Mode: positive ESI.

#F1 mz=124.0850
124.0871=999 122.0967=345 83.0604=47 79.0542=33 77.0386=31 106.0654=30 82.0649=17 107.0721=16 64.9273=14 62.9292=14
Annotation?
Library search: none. No formula scored well. By mass alone: 83.0604 C4H7N2+, 82.0649 C5H8N+, 79.0542 C6H7+, 77.0386 C6H5+. Eluted at 21.4 min.

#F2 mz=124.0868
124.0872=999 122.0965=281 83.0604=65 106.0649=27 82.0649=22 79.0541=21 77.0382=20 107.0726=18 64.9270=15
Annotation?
Best ion formula, uncertain: C6H10N3+. Eluted at 21.1 min.

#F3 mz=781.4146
555.4020=999 556.4052=387 781.4160=194(C44H61O12+ precursor) 325.2336=87 551.2477=84(C28H39O11+) 557.4084=65 345.2048=45(C21H29O4+)
Annotation?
Best ion formula, uncertain: C44H61O12+. This ion alone may not settle the call. Eluted at 20.6 min.

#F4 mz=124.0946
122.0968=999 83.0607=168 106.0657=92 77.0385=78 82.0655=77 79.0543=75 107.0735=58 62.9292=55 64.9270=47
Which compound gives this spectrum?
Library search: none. No formula scored well. Eluted at 21.6 min.

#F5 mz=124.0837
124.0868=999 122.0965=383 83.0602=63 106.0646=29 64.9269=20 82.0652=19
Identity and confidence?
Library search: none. No formula scored well. Eluted at 21.2 min.

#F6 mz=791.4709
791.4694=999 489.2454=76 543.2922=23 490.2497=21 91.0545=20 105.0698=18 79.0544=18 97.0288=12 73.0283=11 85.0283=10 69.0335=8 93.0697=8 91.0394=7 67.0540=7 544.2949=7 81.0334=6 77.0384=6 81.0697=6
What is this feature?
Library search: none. No formula scored well. By mass alone: 105.0698 C8H9+, 97.0288 C5H5O2+, 93.0697 C7H9+, 91.0545 C7H7+, 91.0394 C3H7O3+, 85.0283 C4H5O2+, 81.0697 C6H9+, 79.0544 C6H7+, 77.0384 C6H5+, 73.0283 C3H5O2+, 67.0540 C5H7+. Eluted at 20.4 min.

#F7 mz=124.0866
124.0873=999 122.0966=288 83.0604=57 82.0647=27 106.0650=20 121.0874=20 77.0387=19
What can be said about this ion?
Best ion formula, uncertain: C6H10N3+. Eluted at 20.7 min.

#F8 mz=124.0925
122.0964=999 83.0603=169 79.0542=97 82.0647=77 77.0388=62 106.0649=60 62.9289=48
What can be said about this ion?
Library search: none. No formula scored well. Eluted at 21.6 min.

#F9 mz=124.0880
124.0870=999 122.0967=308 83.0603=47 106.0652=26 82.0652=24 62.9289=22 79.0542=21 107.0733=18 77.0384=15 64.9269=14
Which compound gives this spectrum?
Best ion formula, uncertain: C6H10N3+. Eluted at 21.4 min.

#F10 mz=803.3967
803.3966=999(C44H60NaO12+ precursor) 329.0268=47(C14H10NaO8+) 575.1898=29(C30H32NaO10+) 270.9866=29 555.2189=27(C28H36NaO10+) 198.9632=17
Best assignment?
Best ion formula, uncertain: C44H60NaO12+. This scan alone may not settle the call. Eluted at 20.6 min.

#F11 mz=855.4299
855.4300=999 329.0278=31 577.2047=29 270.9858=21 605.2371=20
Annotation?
Best ion formula, uncertain: C48H64NaO12+. This scan alone may not settle the call. Eluted at 20.8 min.

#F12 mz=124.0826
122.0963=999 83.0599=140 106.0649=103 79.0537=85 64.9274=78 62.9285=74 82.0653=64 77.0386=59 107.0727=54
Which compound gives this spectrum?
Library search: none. No formula scored well. Eluted at 21.7 min.

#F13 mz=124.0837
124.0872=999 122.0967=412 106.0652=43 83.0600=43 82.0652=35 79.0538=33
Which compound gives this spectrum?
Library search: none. No formula scored well. Eluted at 20.2 min.

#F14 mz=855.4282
855.4284=999(C48H64NaO12+ precursor) 329.0266=39(C14H10NaO8+) 226.9514=33
Best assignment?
Best ion formula, uncertain: C48H64NaO12+. This scan alone may not settle the call. Eluted at 20.8 min.

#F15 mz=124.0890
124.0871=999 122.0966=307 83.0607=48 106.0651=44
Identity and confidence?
Ion C6H10N3+, likely [M+H]+ of C6H9N3; structure open. Eluted at 20.2 min.

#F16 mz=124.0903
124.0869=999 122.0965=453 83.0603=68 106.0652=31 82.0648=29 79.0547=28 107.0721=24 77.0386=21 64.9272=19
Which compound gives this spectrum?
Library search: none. No formula scored well. By mass alone: 79.0547 C6H7+. Eluted at 21.5 min.

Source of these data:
Source: Pseudo-nitzschia multistriata
Instrument: Bruker Daltonics maXis series
Medium: artificial sea water
Material: cell pellet endo-metabolites
Title: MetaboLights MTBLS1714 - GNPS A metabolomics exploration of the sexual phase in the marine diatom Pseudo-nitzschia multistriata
Tags: GNPS Metabolomics MetaboLights
